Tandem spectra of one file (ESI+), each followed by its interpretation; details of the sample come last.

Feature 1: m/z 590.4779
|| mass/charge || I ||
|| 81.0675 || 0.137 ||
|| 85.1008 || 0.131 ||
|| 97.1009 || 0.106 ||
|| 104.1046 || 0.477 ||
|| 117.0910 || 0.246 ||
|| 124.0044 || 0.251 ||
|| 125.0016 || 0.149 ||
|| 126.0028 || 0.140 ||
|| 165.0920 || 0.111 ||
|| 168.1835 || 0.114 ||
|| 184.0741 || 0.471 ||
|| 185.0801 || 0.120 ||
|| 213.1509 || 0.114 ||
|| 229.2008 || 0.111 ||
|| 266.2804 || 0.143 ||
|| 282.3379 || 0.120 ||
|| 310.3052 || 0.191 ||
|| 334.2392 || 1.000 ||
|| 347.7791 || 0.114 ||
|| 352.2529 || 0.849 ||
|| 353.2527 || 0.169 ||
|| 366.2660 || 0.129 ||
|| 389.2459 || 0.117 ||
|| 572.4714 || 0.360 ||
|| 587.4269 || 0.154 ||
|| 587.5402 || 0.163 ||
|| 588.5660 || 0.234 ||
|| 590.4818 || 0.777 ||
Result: Low-mass fragments fit 117.0910 C6H13O2+, 97.1009 C7H13+, 85.1008 C6H13+. tR 9.1 min.

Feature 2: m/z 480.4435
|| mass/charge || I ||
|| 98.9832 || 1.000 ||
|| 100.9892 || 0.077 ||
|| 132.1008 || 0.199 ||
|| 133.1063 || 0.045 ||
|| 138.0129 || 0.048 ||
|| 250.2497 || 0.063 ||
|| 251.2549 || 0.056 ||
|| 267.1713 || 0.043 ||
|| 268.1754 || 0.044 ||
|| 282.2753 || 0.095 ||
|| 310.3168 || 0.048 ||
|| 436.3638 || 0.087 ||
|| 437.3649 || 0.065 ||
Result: Tentative composition C30H58NO3+. A better scan would help confirm this. Much of the strong signal is not assigned to this ion. tR 9.1 min.

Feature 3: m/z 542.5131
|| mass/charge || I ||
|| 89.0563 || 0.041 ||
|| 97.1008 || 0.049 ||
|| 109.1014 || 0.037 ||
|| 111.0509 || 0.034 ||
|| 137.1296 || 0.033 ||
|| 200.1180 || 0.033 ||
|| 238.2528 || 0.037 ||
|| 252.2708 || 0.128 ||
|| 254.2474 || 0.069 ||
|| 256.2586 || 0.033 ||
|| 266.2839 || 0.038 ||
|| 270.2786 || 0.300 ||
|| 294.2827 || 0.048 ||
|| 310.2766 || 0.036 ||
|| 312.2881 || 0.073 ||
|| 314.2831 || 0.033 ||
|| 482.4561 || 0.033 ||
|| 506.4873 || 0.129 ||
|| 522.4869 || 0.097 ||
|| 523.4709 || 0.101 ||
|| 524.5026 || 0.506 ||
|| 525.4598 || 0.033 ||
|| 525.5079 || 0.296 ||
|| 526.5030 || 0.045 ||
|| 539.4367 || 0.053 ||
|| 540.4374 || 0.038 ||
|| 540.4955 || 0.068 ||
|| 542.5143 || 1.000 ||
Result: C33H68NO4+; most likely C33H67NO4 as [M+H]+. No structure assigned. Likely class: Sphingolipids. Estimated probability 0.98. tR 9.1 min.
Peaks: 542.5143: C33H68NO4+ precursor; 524.5026: C33H66NO3+ loss of H2O; 506.4873: C33H64NO2+ loss of 2 H2O; 482.4561: C30H60NO3+ loss of C3H8O; 312.2881: C19H38NO2+; 270.2786: C17H36NO+; 266.2839: C18H36N+; 254.2474: C16H32NO+; 238.2528: C16H32N+; 109.1014: C8H13+; 97.1008: C7H13+

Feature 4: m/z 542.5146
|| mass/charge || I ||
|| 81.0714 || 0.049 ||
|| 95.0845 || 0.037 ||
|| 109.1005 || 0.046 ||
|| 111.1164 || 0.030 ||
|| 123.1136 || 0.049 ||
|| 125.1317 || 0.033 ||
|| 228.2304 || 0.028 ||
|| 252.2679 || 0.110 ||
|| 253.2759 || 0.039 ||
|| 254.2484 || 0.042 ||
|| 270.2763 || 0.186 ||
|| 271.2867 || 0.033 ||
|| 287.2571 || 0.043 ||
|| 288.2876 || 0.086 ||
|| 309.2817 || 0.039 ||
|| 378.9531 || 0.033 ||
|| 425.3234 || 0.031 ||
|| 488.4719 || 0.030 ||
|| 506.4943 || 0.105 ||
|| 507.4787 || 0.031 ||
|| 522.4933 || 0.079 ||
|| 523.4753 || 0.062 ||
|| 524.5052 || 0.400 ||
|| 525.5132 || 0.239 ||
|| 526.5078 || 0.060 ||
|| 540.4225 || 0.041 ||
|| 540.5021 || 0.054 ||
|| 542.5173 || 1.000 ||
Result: Low-mass fragments fit 125.1317 C9H17+, 111.1164 C8H15+, 109.1005 C8H13+, 95.0845 C7H11+. tR 9.1 min.

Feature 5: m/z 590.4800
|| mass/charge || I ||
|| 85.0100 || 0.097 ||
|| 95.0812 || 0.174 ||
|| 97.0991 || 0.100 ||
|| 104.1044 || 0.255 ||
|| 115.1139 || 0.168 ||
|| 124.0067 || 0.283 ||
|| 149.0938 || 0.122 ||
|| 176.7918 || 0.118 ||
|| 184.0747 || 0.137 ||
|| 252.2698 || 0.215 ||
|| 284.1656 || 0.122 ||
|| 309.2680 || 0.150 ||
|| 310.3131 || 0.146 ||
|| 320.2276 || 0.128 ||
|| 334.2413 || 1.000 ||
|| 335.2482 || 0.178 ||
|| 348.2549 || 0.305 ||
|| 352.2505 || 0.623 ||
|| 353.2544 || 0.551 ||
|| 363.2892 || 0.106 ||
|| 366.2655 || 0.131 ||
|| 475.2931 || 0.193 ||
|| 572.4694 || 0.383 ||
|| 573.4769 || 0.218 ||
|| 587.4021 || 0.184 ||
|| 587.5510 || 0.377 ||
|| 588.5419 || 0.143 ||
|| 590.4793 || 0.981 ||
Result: C33H68NO5S+; most likely C33H67NO5S as [M+H]+. No structure assigned. A better scan would help confirm this. Estimated probability 0.72. tR 9.1 min.
Ranked candidates for C33H67NO5S [M+H]+: 2-(hexadecanoylamino)-3-hydroxyheptadecane-1-sulfonic acid, CCCCCCCCCCCCCCCC(=O)NC(CS(=O)(=O)O)C(O)CCCCCCCCCCCCCC: 13%; other: 87%
Peaks: 590.4793: C33H68NO5S+ precursor; 572.4694: C33H66NO4S+ loss of H2O; 366.2655: C18H40NO4S+; 363.2892: C20H43O3S+; 352.2505: C17H38NO4S+; 348.2549: C18H38NO3S+; 334.2413: C17H36NO3S+; 284.1656: C15H26NO2S+; 124.0067: C2H6NO3S+; 85.0100: C4H5S+

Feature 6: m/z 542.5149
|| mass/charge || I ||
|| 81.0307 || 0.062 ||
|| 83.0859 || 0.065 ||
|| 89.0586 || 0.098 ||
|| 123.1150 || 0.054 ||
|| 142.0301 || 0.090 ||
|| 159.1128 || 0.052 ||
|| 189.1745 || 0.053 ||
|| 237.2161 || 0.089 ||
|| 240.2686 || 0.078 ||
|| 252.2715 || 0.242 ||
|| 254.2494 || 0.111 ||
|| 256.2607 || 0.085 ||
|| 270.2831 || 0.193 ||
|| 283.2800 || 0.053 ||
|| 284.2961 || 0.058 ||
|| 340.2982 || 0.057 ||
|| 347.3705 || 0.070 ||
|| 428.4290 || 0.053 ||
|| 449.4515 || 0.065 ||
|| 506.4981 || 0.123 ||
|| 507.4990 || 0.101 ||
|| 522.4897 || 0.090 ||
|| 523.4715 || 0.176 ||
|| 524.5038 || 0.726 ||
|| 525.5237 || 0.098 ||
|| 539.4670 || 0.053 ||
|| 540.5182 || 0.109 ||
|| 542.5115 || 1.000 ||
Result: C33H68NO4+; most likely C33H67NO4 as [M+H]+. No structure assigned. tR 9.1 min.

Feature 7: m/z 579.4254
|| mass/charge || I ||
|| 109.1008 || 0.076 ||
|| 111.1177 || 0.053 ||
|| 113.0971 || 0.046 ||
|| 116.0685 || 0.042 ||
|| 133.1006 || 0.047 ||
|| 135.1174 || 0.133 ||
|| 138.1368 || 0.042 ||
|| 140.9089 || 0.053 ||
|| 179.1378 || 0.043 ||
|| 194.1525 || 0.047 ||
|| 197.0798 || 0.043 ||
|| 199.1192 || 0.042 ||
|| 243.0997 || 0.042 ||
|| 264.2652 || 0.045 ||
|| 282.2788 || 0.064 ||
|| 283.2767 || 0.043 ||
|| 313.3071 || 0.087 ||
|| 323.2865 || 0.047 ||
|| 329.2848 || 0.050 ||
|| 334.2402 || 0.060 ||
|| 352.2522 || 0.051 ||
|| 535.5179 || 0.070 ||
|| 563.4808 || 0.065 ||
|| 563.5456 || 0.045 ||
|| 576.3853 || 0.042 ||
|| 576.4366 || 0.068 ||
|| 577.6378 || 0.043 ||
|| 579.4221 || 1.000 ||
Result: Low-mass fragments fit 133.1006 C10H13+, 109.1008 C8H13+. tR 9.0 min.

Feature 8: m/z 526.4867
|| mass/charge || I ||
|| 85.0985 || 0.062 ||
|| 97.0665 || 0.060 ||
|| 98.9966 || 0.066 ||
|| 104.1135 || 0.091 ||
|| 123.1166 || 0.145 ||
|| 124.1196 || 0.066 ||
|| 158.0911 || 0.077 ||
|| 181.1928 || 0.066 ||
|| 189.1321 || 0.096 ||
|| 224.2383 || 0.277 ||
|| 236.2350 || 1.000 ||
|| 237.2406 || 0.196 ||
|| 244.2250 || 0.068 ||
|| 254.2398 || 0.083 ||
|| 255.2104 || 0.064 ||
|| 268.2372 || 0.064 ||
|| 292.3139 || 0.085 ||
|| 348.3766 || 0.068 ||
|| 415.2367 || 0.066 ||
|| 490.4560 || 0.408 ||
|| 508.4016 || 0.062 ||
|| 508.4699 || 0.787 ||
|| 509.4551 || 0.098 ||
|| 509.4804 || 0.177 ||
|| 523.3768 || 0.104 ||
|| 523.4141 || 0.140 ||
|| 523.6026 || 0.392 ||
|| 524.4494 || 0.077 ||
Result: Composition C32H64NO4+; not identified further. A better scan would help confirm this. Estimated probability 0.97. tR 9.0 min.
Peaks: 509.4551: C32H61O4+ loss of NH3; 508.4699: C32H62NO3+ loss of H2O; 490.4560: C32H60NO2+ loss of 2 H2O; 255.2104: C19H27+; 244.2250: C14H30NO2+; 236.2350: C16H30N+; 181.1928: C13H25+; 123.1166: C9H15+

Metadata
Source: Homo sapiens
Acquired on: maXis
Study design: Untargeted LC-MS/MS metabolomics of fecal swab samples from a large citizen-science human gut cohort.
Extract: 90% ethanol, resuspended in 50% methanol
Clinical group: unhealthy (not otherwise specified)
Material: feces
Project: AmericanGut3K dataset
Tags: Fecal
